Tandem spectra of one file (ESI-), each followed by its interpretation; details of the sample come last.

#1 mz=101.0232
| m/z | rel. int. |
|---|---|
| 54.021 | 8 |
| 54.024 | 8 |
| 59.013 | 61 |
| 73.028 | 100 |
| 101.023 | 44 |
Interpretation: Tentative composition C4H5O3-. This scan alone may not settle the call. Confidence 0.88. RT = 9.4 min Collision energy 30.

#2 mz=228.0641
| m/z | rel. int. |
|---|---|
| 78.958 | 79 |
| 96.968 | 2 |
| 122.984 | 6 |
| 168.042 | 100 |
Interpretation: [M+HCOO]- of C5H14NO4P, probably Phosphocholine, C[N+](C)(C)CCOP(=O)([O-])O. Confidence 0.88. RT = 9.3 min Collision energy 30.
Chance of each structure: Phosphocholine, C[N+](C)(C)CCOP(=O)([O-])O as [M+HCOO]-: 88%; Demanyl phosphate, CN(C)CCOP(=O)(O)O as [M+CH3COO]-: 3%; not listed: 9%

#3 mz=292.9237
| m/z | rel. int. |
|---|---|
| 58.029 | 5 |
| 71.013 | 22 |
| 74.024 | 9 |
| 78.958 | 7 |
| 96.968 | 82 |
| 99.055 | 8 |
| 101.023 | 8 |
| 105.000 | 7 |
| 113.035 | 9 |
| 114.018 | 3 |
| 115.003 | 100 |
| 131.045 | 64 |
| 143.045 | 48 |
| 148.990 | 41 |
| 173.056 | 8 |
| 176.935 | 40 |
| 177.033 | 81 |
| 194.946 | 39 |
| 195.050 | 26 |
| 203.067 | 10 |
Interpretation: Reads as inorganic or metal-containing ion. This scan alone may not settle the call. Confidence 0.78. RT = 9.3 min Collision energy 30.

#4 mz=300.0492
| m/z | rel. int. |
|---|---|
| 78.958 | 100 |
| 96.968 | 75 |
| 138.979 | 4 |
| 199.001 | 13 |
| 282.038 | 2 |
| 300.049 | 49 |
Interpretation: [M-H]- of C8H16NO9P; best candidate, uncertain: N-Acetyl-D-Glucosamine 6-Phosphate, CC(=O)NC1C(O)OC(COP(=O)(O)O)C(O)C1O. Likely class: Organooxygen compounds. Confidence 0.61. RT = 9.3 min Collision energy 30.
Chance of each structure for C8H16NO9P [M-H]-: N-Acetyl-D-Glucosamine 6-Phosphate, CC(=O)NC1C(O)OC(COP(=O)(O)O)C(O)C1O: 61%; CC(=O)NC(C=O)C(O)C(O)C(O)COP(=O)(O)O: 7%; not listed: 32%

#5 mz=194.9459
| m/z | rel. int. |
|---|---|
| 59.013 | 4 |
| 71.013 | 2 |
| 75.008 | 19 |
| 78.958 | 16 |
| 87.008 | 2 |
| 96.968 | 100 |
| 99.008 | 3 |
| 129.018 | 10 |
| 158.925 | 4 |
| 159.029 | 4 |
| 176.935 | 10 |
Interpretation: Probably not a sample metabolite as such: salt cluster ion, C2H5O6PK-. Confidence 0.97. RT = 9.4 min Collision energy 30.

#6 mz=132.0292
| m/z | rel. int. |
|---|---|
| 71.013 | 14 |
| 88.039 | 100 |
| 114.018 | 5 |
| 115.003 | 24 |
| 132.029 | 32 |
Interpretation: [M-H]- of C4H7NO4; best candidate, uncertain: Aspartic acid, NC(CC(=O)O)C(=O)O. Likely class: Carboxylic acids and derivatives. Confidence 0.55. RT = 9.3 min Collision energy 30.
Chance of each structure for C4H7NO4 [M-H]-: Aspartic acid, NC(CC(=O)O)C(=O)O: 55%; not listed: 45%

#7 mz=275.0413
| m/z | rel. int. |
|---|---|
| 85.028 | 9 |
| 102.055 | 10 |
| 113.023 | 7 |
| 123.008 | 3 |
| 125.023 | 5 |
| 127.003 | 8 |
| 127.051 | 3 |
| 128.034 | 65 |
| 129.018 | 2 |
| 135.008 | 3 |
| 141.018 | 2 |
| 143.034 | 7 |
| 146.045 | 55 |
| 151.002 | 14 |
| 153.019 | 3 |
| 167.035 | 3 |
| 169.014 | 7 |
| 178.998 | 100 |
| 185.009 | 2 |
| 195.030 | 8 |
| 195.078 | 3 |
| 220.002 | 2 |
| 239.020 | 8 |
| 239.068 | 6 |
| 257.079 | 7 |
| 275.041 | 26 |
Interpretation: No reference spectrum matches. No confident formula. Fragments with one fitting formula: 127.003 C5H3O4-, 102.055 C4H8NO2-. RT = 9.3 min Collision energy 30.

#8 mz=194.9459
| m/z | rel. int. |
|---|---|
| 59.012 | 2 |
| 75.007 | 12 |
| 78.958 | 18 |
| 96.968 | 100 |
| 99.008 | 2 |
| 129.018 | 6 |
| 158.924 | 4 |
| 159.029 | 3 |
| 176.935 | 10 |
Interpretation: Probably not a sample metabolite as such: salt cluster ion, C2H5O6PK-. Confidence 0.97. RT = 9.3 min Collision energy 30.

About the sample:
Organism or sample type: Arabidopsis thaliana
Acquired on: Thermo Q Exactive HF hybrid Orbitrap
Preparation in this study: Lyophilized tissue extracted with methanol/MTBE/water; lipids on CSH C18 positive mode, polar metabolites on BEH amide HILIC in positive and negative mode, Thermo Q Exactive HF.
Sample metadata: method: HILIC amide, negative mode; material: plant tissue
Title: Arabidopsis Nit1 knockout metabolomics
